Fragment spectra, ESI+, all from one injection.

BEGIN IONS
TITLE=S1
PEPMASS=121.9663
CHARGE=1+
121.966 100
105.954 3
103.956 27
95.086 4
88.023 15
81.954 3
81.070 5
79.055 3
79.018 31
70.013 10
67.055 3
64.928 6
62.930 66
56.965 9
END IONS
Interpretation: Mass differences fit H2O to 103.956. Formula: undetermined. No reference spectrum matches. Observed at 5.4 min.

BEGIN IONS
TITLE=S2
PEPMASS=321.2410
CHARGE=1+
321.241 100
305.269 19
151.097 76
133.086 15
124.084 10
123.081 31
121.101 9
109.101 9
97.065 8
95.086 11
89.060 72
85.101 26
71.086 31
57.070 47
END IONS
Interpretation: Best ion formula, uncertain: C18H34NaO3+. This spectrum alone may not be enough to confirm it. Confidence 0.66. Observed at 5.4 min.
Peak formulas, by exact mass: m/z 57.070 C4H9+; m/z 71.086 C5H11+; m/z 85.101 C6H13+; m/z 95.086 C7H11+; m/z 97.065 C6H9O+; m/z 109.101 C8H13+; m/z 121.101 C9H13+; m/z 321.241 precursor

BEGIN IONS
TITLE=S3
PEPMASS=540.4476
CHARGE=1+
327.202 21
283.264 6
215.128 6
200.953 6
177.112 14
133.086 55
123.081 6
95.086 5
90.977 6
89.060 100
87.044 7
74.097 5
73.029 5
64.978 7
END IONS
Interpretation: [M+NH4]+ of C28H58O8; a weak lead is CCCCCCCCCCCCCCOCCOCCOCCOCCOCCOCCOCCO or something close to it. Likely class: Organooxygen compounds. Confidence 0.57. Observed at 5.9 min.
Peak formulas, by exact mass: m/z 73.029 C3H5O2+; m/z 87.044 C4H7O2+; m/z 95.086 C7H11+; m/z 215.128 C11H19O4+; m/z 283.264 C18H35O2+; m/z 327.202 C14H31O8+
Structure candidates for C28H58O8 [M+NH4]+, most likely first: CCCCCCCCCCCCCCOCCOCCOCCOCCOCCOCCOCCO 0.57; none of these 0.43

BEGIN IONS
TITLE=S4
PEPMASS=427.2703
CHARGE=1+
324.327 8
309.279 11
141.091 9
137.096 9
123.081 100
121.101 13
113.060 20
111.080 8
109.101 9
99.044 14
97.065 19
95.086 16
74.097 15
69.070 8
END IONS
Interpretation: Low-mass fragments fit 141.091 C8H13O2+, 137.096 C9H13O+, 121.101 C9H13+, 113.060 C6H9O2+, 111.080 C7H11O+, 109.101 C8H13+, 99.044 C5H7O2+, 97.065 C6H9O+, 95.086 C7H11+, 74.097 C4H12N+, 69.070 C5H9+. Ranked ion formulas (unconfirmed): C24H35N4O3+ (score 0.18, explains 92%). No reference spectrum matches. Observed at 5.3 min.

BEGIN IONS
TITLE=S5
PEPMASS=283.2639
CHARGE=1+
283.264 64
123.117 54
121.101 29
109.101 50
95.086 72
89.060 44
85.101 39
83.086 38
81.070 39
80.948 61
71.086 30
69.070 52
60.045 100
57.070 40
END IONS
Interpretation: Ion formula C18H35O2+; adduct and structure open. Confidence 1.00. Observed at 6.1 min.
Peak formulas, by exact mass: m/z 57.070 C4H9+; m/z 69.070 C5H9+; m/z 71.086 C5H11+; m/z 81.070 C6H9+; m/z 83.086 C6H11+; m/z 85.101 C6H13+; m/z 95.086 C7H11+; m/z 109.101 C8H13+; m/z 121.101 C9H13+; m/z 123.117 C9H15+; m/z 283.264 precursor

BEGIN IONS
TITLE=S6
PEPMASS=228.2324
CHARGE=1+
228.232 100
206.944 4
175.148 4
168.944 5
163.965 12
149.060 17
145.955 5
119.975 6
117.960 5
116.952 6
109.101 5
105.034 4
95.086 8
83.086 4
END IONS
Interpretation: Best ion formula, uncertain: C14H30NO+. This spectrum alone may not be enough to confirm it. Observed at 5.7 min.

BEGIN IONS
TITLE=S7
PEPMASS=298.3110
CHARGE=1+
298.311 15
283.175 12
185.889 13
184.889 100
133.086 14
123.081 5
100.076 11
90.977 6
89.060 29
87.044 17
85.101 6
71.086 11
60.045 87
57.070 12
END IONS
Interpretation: C19H40NO+; most likely C19H39NO as [M+H]+. No structure assigned. Observed at 6.5 min.

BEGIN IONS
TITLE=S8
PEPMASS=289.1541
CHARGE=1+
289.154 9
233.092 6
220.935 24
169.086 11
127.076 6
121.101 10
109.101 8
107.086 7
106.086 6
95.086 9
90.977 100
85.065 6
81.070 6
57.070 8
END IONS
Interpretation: Low-mass fragments fit 127.076 C7H11O2+, 121.101 C9H13+, 109.101 C8H13+, 107.086 C8H11+, 106.086 C4H12NO2+, 95.086 C7H11+, 85.065 C5H9O+, 81.070 C6H9+, 57.070 C4H9+. Formula: undetermined. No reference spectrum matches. Observed at 5.2 min.

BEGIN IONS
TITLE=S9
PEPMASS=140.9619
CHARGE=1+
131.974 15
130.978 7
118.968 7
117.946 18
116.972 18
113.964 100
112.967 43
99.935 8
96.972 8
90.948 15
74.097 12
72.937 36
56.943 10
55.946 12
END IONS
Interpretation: Likely inorganic or metal-containing ion. Confidence 0.80. Observed at 6.1 min.

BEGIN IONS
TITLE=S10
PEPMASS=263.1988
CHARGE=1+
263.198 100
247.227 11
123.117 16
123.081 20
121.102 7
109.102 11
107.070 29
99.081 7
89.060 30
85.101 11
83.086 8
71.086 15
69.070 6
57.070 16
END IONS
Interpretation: Best ion formula, uncertain: C15H28NaO2+. Another ion of the same compound would help confirm this. Confidence 0.69. Observed at 5.3 min.
Peak formulas, by exact mass: m/z 57.070 C4H9+; m/z 69.070 C5H9+; m/z 71.086 C5H11+; m/z 83.086 C6H11+; m/z 85.101 C6H13+; m/z 99.081 C6H11O+; m/z 109.102 C8H13+; m/z 121.102 C9H13+; m/z 123.117 C9H15+; m/z 263.198 precursor

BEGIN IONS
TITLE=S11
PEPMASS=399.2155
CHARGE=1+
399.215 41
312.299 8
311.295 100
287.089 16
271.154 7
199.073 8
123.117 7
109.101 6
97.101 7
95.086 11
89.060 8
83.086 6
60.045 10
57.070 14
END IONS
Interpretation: Low-mass fragments fit 123.117 C9H15+, 109.101 C8H13+, 97.101 C7H13+, 95.086 C7H11+, 89.060 C4H9O2+, 83.086 C6H11+, 60.045 C2H6NO+, 57.070 C4H9+. Formula: undetermined. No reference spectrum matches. Observed at 6.4 min.

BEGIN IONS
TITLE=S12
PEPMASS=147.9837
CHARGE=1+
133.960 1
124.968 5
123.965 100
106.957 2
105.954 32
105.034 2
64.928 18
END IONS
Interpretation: Likely inorganic or metal-containing ion. Confidence 0.80. Observed at 6.4 min.

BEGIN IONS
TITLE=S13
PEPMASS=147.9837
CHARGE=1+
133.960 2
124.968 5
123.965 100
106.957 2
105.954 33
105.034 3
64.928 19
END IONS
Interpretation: Likely inorganic or metal-containing ion. Confidence 0.80. Observed at 5.9 min.

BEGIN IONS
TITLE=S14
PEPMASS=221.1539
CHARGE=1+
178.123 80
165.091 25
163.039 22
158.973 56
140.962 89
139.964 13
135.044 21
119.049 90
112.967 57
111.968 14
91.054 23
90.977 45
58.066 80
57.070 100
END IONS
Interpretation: Ion formula C14H21O2+; adduct and structure open. Much of the strong signal is not assigned to this ion. Observed at 5.2 min.

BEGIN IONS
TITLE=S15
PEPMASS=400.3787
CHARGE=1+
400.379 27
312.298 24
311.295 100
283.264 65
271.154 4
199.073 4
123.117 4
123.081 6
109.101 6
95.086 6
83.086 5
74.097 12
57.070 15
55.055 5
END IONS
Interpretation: Best ion formula, uncertain: C24H50NO3+. Confidence 0.66. Observed at 5.4 min.
Peak formulas, by exact mass: m/z 55.055 C4H7+; m/z 57.070 C4H9+; m/z 74.097 C4H12N+; m/z 83.086 C6H11+; m/z 95.086 C7H11+; m/z 109.101 C8H13+; m/z 123.117 C9H15+; m/z 283.264 C18H35O2+; m/z 311.295 C20H39O2+; m/z 400.379 precursor

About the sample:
Acquired on: Q Exactive
Study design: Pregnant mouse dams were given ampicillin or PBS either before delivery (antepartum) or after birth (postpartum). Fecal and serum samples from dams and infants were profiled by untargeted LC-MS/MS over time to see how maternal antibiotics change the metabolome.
Method: C18 positive mode DDA Q Exactive
Run type: blank
Study: Maternal Infant Mouse Antibiotics
